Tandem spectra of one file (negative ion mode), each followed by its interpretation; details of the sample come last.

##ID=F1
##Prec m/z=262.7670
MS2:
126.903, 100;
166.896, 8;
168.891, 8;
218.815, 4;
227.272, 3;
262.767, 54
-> Reads as inorganic or metal-containing ion. Confidence 0.80. RT 1081 s. Collision energy 25.

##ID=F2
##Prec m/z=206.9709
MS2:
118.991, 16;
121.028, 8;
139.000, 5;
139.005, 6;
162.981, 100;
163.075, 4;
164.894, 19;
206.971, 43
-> Reads as inorganic or metal-containing ion. Confidence 0.80. RT 1091 s. Collision energy 25.

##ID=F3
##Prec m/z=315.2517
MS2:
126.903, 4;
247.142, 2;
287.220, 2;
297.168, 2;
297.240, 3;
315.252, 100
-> Best ion formula, uncertain: C18H35O4-. A better scan would help confirm this. RT 1090 s. Collision energy 25.

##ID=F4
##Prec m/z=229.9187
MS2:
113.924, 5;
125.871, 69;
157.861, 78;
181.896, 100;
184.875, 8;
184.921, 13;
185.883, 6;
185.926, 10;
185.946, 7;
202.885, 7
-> Reads as inorganic or metal-containing ion. Confidence 0.80. The spectrum may be mixed. RT 1089 s. Collision energy 25.

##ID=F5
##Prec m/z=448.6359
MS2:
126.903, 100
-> Reads as inorganic or metal-containing ion. Confidence 0.65. RT 1087 s. Collision energy 25.

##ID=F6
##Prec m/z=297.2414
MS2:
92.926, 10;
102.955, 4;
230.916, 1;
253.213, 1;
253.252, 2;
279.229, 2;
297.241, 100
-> Reads as inorganic or metal-containing ion. Confidence 0.80. RT 1082 s. Collision energy 25.

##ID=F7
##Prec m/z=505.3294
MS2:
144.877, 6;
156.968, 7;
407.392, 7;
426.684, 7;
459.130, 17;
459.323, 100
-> Best ion formula, uncertain: C33H45O4-. Confidence 0.72. RT 1079 s. Collision energy 25.
Annotated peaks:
  459.323 C32H43O2- (CH2O2 lost)

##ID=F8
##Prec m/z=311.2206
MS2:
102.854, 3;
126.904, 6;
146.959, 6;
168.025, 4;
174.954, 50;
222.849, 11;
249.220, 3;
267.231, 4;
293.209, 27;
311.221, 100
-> Best ion formula, uncertain: C18H31O4-. RT 1079 s. Collision energy 25.

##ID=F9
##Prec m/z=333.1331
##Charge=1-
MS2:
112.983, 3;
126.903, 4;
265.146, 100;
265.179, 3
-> [M-H+HCOONa]- of C12H26O4S; probably Dodecyl sulfate, CCCCCCCCCCCCOS(=O)(=O)O or a near isomer. This ion alone may not settle the call. Confidence 0.74. RT 1091 s. Collision energy 25.
Annotated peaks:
  265.146 C12H25O4S- (CHNaO2 lost)

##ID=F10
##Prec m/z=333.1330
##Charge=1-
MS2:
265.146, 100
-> Tentatively Dodecyl sulfate, CCCCCCCCCCCCOS(=O)(=O)O or a related isomer (C12H26O4S, [M-H+HCOONa]-). This ion alone may not settle the call. Confidence 0.60. RT 1083 s. Collision energy 25.
Annotated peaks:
  265.146 C12H25O4S- (CHNaO2 lost)

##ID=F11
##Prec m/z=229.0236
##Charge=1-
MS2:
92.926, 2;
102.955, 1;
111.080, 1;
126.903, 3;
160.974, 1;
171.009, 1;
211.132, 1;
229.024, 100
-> Reads as inorganic or metal-containing ion. Confidence 0.80. RT 1088 s. Collision energy 25.

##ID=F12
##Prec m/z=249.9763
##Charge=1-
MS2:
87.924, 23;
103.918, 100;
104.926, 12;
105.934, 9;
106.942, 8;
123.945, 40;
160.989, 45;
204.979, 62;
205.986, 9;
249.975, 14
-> Reads as inorganic or metal-containing ion. Confidence 0.80. RT 1079 s. Collision energy 25.

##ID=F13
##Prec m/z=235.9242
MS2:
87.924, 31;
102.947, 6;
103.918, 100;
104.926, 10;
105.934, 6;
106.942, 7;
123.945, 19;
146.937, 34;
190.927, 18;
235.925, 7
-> Reads as inorganic or metal-containing ion. Confidence 0.80. RT 1091 s. Collision energy 25.

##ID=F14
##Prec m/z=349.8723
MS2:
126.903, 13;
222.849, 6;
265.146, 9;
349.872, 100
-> Reads as inorganic or metal-containing ion. Confidence 0.80. RT 1087 s. Collision energy 25.

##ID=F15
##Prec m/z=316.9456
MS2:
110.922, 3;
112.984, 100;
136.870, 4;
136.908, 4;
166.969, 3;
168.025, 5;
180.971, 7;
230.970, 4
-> Reads as inorganic or metal-containing ion. Confidence 0.80. The spectrum may be mixed. RT 1086 s. Collision energy 25.

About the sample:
Acquired on: Thermo Q Exactive Plus Orbitrap
Method: negative mode, reversed phase C18
Run type: pooled QC
This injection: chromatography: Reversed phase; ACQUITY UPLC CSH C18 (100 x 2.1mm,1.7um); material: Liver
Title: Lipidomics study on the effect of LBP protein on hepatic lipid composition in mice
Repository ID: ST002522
